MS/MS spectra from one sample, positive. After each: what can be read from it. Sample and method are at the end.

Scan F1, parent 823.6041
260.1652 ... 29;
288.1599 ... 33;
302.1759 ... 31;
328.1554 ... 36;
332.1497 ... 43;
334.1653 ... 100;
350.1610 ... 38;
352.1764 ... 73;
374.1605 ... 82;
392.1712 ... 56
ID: Unassigned. Elutes at 7.7 min.

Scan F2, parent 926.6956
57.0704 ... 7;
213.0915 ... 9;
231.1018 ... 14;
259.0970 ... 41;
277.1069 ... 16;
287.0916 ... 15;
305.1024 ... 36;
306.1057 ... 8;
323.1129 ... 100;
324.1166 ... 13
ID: By mass alone: 57.0704 C4H9+. Elutes at 7.8 min.

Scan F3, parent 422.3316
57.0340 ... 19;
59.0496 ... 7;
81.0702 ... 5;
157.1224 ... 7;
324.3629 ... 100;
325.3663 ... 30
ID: By mass alone: 157.1224 C9H17O2+, 81.0702 C6H9+, 59.0496 C3H7O+, 57.0340 C3H5O+. Elutes at 4.3 min.

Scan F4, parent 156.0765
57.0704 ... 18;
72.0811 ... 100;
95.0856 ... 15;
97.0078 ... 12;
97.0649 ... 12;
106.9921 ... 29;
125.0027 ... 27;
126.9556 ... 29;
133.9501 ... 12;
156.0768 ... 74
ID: By mass alone: 97.0649 C6H9O+, 95.0856 C7H11+, 72.0811 C4H10N+, 57.0704 C4H9+. Elutes at 3.2 min.

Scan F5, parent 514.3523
57.0704 ... 12 (C4H9+);
107.0493 ... 44 (C7H7O+);
149.0600 ... 100 (C9H9O2+);
163.1120 ... 14 (C11H15O+);
205.1226 ... 84 (C13H17O2+);
206.1259 ... 12;
219.1747 ... 43 (C15H23O+);
221.0448 ... 12 (C11H9O5+);
239.0553 ... 13;
266.1389 ... 11 (C14H20NO4+)
ID: Likely formula C31H44O5 ([M+NH4]+, ion C31H48NO5+). A better scan would help confirm this. Elutes at 6.8 min.
Possible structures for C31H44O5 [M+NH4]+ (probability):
- Cc1cc(CCC(=O)O)cc(C(C)(C)C)c1OC(=O)CCc1cc(C(C)(C)C)c(O)c(C(C)(C)C)c1, p=12%
- none of these, p=88%

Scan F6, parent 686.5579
57.0704 ... 14 (C4H9+);
71.0860 ... 18 (C5H11+);
151.0756 ... 35 (C9H11O2+);
169.0498 ... 53 (C8H9O4+);
195.0654 ... 41 (C10H11O4+);
197.0810 ... 34 (C10H13O4+);
221.0452 ... 14 (C11H9O5+);
223.0603 ... 22 (C11H11O5+);
241.0710 ... 100 (C11H13O6+);
297.1335 ... 17 (C15H21O6+)
ID: Tentative composition C39H76NO8+. Elutes at 7.5 min.

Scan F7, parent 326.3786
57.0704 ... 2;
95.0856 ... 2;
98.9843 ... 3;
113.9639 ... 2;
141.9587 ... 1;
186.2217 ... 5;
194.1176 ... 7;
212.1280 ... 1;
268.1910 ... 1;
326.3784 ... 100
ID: Tentative composition C22H48N+. Elutes at 4.1 min.

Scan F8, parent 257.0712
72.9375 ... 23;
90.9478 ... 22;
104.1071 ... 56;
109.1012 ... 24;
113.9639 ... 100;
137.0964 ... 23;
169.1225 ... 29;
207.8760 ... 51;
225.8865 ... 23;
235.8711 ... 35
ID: Not annotated. Elutes at 4.2 min.

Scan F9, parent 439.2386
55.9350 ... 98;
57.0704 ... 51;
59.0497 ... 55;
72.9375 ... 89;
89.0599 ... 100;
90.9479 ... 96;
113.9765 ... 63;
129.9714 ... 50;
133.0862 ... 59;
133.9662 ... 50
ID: By mass alone: 133.0862 C6H13O3+, 89.0599 C4H9O2+, 59.0497 C3H7O+, 57.0704 C4H9+. Elutes at 4.9 min.

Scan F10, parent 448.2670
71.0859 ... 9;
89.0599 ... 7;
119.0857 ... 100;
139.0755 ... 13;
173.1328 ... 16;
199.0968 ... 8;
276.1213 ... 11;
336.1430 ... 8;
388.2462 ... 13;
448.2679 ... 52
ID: Precursor loses C2H4O2 to 388.2462. By mass alone: 173.1328 C13H17+, 139.0755 C8H11O2+, 119.0857 C9H11+, 89.0599 C4H9O2+, 71.0859 C5H11+. Tentative formulas, best first: C23H39NNaO6+ (score 0.09, explains 83%). Elutes at 5.4 min.

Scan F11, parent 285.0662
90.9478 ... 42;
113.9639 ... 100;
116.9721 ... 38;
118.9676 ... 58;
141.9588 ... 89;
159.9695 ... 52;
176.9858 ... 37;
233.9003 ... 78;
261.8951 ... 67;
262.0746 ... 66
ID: Unknown. Elutes at 4.2 min.

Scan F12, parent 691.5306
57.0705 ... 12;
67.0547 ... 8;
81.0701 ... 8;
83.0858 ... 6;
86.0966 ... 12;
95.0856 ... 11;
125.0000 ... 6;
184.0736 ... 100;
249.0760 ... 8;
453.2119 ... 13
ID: By mass alone: 95.0856 C7H11+, 86.0966 C5H12N+, 83.0858 C6H11+, 81.0701 C6H9+, 67.0547 C5H7+, 57.0705 C4H9+. Elutes at 6.3 min.

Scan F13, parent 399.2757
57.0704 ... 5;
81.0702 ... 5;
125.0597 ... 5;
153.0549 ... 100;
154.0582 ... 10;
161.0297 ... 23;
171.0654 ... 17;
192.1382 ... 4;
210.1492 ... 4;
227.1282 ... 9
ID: By mass alone: 171.0654 C8H11O4+, 153.0549 C8H9O3+, 81.0702 C6H9+. Elutes at 6.3 min.

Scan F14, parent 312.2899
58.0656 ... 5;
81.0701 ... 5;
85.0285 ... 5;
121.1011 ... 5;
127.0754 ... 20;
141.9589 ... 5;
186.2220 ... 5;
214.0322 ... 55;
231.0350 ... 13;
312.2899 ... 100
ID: Tentative composition C19H38NO2+. Elutes at 4.0 min.

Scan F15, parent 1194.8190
57.0704 ... 7 (C4H9+);
107.0492 ... 10 (C7H7O+);
149.0600 ... 10 (C9H9O2+);
163.1120 ... 31 (C11H15O+);
203.1070 ... 11 (C13H15O2+);
205.1226 ... 5 (C13H17O2+);
219.1747 ... 100 (C15H23O+);
220.1783 ... 11;
259.1696 ... 87 (C17H23O2+);
260.1729 ... 27
ID: [M+NH4]+ of C73H108O12; best candidate, uncertain: Antioxidant 1010, CC(C)(C)c1cc(CCC(=O)OCC(COC(=O)CCc2cc(C(C)(C)C)c(O)c(C(C)(C)C)c2)(COC(=O)CCc2cc(C(C)(C)C)c(O)c(C(C)(C)C)c2)COC(=O)CCc2cc(C(C)(C)C)c(O)c(C(C)(C)C)c2)cc(C(C)(C)C)c1O. Elutes at 6.8 min.
Possible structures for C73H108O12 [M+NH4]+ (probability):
- Antioxidant 1010, CC(C)(C)c1cc(CCC(=O)OCC(COC(=O)CCc2cc(C(C)(C)C)c(O)c(C(C)(C)C)c2)(COC(=O)CCc2cc(C(C)(C)C)c(O)c(C(C)(C)C)c2)COC(=O)CCc2cc(C(C)(C)C)c(O)c(C(C)(C)C)c2)cc(C(C)(C)C)c1O, p=55%
- none of these, p=45%

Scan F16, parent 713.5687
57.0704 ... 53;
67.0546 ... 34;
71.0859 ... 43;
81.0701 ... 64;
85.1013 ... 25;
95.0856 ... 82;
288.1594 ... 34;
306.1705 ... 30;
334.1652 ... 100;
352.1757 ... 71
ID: By mass alone: 95.0856 C7H11+, 85.1013 C6H13+, 81.0701 C6H9+, 71.0859 C5H11+, 67.0546 C5H7+, 57.0704 C4H9+. Tentative formulas, best first: C40H77N2O8+ (score 0.36, explains 93%). Elutes at 6.7 min.

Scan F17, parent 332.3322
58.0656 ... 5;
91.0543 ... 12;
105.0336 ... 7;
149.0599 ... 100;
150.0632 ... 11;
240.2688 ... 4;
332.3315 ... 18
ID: Composition C23H42N+; not identified further. Much of the strong signal is not assigned to this ion. Elutes at 3.7 min.

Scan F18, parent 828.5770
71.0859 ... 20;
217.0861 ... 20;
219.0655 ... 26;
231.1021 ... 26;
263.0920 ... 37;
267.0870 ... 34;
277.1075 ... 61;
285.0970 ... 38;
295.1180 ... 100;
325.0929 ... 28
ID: By mass alone: 71.0859 C5H11+. Elutes at 7.8 min.

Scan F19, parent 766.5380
57.0704 ... 25 (C4H9+);
67.0547 ... 35 (C5H7+);
69.0702 ... 24 (C5H9+);
81.0702 ... 41 (C6H9+);
89.0599 ... 46;
91.0544 ... 29 (C7H7+);
95.0857 ... 35 (C7H11+);
105.0701 ... 26 (C8H9+);
184.0736 ... 100 (C5H15NO4P+);
339.2904 ... 33 (C21H39O3+)
ID: Tentative composition C43H77NO8P+. Elutes at 5.5 min.

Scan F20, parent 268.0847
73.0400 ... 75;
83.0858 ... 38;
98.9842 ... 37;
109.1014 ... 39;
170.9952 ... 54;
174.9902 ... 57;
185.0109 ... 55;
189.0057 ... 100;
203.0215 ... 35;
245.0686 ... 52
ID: By mass alone: 109.1014 C8H13+, 83.0858 C6H11+, 73.0400 C2H5N2O+. Elutes at 4.6 min.

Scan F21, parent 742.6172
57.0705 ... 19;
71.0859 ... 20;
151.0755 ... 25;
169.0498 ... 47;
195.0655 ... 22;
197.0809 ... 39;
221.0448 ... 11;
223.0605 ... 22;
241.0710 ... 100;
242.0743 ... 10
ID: By mass alone: 169.0498 C8H9O4+, 151.0755 C9H11O2+, 71.0859 C5H11+, 57.0705 C4H9+. Elutes at 7.7 min.

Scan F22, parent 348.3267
58.0657 ... 13 (C3H8N+);
69.0703 ... 4 (C5H9+);
81.0702 ... 4 (C6H9+);
91.0544 ... 39 (C7H7+);
92.0577 ... 4;
136.1123 ... 5 (C9H14N+);
151.0966 ... 4;
240.2687 ... 5 (C16H34N+);
256.2641 ... 15 (C16H34NO+ loss of C7H8);
348.3266 ... 100 (C23H42NO+ precursor)
ID: Likely formula C23H42NO ([M]+, ion C23H42NO+). Likely class: Benzene and substituted derivatives. Elutes at 4.4 min.
Possible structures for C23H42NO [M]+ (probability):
- CCCCCCCCCCCCC(O)C[N+](C)(C)Cc1ccccc1 (in silico), p=8%
- CC(O)CCCCCCCCCCCC[N+](C)(C)Cc1ccccc1 (in silico), p=3%
- none of these, p=89%

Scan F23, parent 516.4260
57.0705 ... 21 (C4H9+);
69.0703 ... 17 (C5H9+);
71.0859 ... 23 (C5H11+);
81.0702 ... 27 (C6H9+);
83.0858 ... 15 (C6H11+);
95.0857 ... 36 (C7H11+);
109.1014 ... 25 (C8H13+);
229.1802 ... 100 (C13H25O3+);
257.2113 ... 28 (C15H29O3+);
327.2534 ... 24 (C19H35O4+)
ID: Tentative composition C29H58NO6+. Elutes at 7.0 min.

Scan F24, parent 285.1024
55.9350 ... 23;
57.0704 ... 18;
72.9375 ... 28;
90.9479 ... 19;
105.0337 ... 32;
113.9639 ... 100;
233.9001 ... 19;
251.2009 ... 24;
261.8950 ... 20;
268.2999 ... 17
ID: Probably not a sample metabolite as such: iron adduct ion, FeC12H23NO3+. Elutes at 5.0 min.

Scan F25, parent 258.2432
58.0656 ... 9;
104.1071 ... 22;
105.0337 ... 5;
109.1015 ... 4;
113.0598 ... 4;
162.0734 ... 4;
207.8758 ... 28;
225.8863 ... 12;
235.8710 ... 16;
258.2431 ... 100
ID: Likely formula C15H31NO2 ([M+H]+, ion C15H32NO2+). Elutes at 3.7 min.

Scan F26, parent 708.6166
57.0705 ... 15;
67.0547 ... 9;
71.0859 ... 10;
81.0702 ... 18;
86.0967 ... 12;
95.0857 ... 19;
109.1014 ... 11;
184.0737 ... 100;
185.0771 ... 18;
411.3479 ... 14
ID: By mass alone: 109.1014 C8H13+, 95.0857 C7H11+, 86.0967 C5H12N+, 81.0702 C6H9+, 71.0859 C5H11+, 67.0547 C5H7+, 57.0705 C4H9+. Elutes at 8.2 min.

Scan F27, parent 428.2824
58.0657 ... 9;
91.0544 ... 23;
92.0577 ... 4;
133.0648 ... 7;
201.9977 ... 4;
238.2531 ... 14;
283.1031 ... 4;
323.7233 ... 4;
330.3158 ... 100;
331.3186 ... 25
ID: By mass alone: 91.0544 C7H7+, 58.0657 C3H8N+. Tentative formulas, best first: C23H42NO4S+ (score 0.11, explains 55%). Elutes at 3.9 min.

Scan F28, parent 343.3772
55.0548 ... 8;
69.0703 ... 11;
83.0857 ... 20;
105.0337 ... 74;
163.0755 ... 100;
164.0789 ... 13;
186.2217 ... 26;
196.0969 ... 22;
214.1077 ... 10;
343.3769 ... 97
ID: By mass alone: 83.0857 C6H11+, 69.0703 C5H9+, 55.0548 C4H7+. Elutes at 4.7 min.

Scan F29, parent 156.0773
69.0452 ... 32 (C3H5N2+ loss of C3H5NO2);
87.0555 ... 7 (C3H7N2O+ loss of C3H3NO);
97.0763 ... 15 (C5H9N2+ loss of CHNO2);
98.0476 ... 100;
110.0715 ... 86 (C5H8N3+ histidine immonium);
111.0918 ... 12;
114.1027 ... 13;
138.0665 ... 21 (C6H8N3O+ loss of H2O);
138.1028 ... 12;
139.0742 ... 73 (C6H9N3O+•)
ID: Likely histidine, NC(Cc1c[nH]cn1)C(=O)O (C6H9N3O2, [M+H]+). Elutes at 8.1 min.
Possible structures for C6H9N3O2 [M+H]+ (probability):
- histidine, NC(Cc1c[nH]cn1)C(=O)O, p=77%
- none of these, p=23%

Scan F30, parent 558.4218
57.0704 ... 8 (C4H9+);
71.0859 ... 28 (C5H11+);
73.0652 ... 4 (C4H9O+);
85.1013 ... 20 (C6H13+);
87.0442 ... 9 (C4H7O2+);
89.0599 ... 100 (C4H9O2+);
133.0861 ... 31 (C6H13O3+);
155.1710 ... 4;
177.1124 ... 9 (C8H17O4+);
383.9360 ... 5
ID: [M+NH4]+ of C27H56O10; best candidate, uncertain: CCCCCCCCCOCCOCCOCCOCCOCCOCCOCCOCCOCCO. Likely class: Organooxygen compounds. Elutes at 4.9 min.
Possible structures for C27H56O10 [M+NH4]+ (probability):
- CCCCCCCCCOCCOCCOCCOCCOCCOCCOCCOCCOCCO, p=54%
- none of these, p=46%

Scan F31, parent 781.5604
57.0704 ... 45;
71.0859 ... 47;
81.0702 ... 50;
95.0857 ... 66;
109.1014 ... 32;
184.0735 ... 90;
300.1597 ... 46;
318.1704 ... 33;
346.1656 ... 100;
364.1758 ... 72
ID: By mass alone: 109.1014 C8H13+, 95.0857 C7H11+, 81.0702 C6H9+, 71.0859 C5H11+, 57.0704 C4H9+. Elutes at 7.4 min.

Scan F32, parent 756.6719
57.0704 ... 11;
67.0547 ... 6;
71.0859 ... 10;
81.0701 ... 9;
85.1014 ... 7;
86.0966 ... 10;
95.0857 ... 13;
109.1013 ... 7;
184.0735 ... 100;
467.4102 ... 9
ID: By mass alone: 109.1013 C8H13+, 95.0857 C7H11+, 86.0966 C5H12N+, 85.1014 C6H13+, 81.0701 C6H9+, 71.0859 C5H11+, 67.0547 C5H7+, 57.0704 C4H9+. Elutes at 7.3 min.

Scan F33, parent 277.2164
71.0859 ... 49 (C5H11+);
81.0702 ... 53 (C6H9+);
93.0700 ... 67 (C7H9+);
95.0857 ... 67 (C7H11+);
107.0856 ... 57 (C8H11+);
121.1013 ... 53 (C9H13+);
135.1170 ... 58 (C10H15+);
149.0236 ... 100;
179.1433 ... 72 (C12H19O+ loss of C6H10O);
277.2161 ... 65 (C18H29O2+ precursor)
ID: Composition C18H29O2+; not identified further. Elutes at 5.4 min.

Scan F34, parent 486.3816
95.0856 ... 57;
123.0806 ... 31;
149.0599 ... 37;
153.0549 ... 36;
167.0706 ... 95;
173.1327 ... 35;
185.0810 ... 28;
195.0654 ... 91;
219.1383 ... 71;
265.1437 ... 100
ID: By mass alone: 173.1327 C13H17+, 167.0706 C9H11O3+, 153.0549 C8H9O3+, 123.0806 C8H11O+, 95.0856 C7H11+. Elutes at 7.1 min.

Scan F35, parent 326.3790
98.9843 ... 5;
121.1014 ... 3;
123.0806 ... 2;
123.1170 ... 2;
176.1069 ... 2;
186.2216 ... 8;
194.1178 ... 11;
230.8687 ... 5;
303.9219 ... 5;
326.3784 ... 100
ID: By mass alone: 123.1170 C9H15+, 123.0806 C8H11O+, 121.1014 C9H13+. Elutes at 3.7 min.

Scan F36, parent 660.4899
57.0704 ... 18 (C4H9+);
71.0860 ... 15 (C5H11+);
73.0652 ... 5 (C4H9O+);
85.1014 ... 20 (C6H13+);
87.0443 ... 7 (C4H7O2+);
89.0599 ... 100 (C4H9O2+);
117.0915 ... 4 (C6H13O2+);
131.0704 ... 4 (C6H11O3+);
133.0862 ... 33 (C6H13O3+);
177.1127 ... 5 (C8H17O4+)
ID: [M+NH4]+ of C32H66O12; a weak lead is CCCCCCCCCCOCCOCCOCCOCCOCCOCCOCCOCCOCCOCCOCCO or something close to it. Likely class: Organooxygen compounds. Elutes at 5.1 min.
Possible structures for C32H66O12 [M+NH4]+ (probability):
- CCCCCCCCCCOCCOCCOCCOCCOCCOCCOCCOCCOCCOCCOCCO, p=61%
- none of these, p=39%

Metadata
Source: Mus musculus
Acquired on: Q Exactive
Run details: method: C18 positive mode DDA Q Exactive
Project: Maternal Infant Mouse Antibiotics
Repository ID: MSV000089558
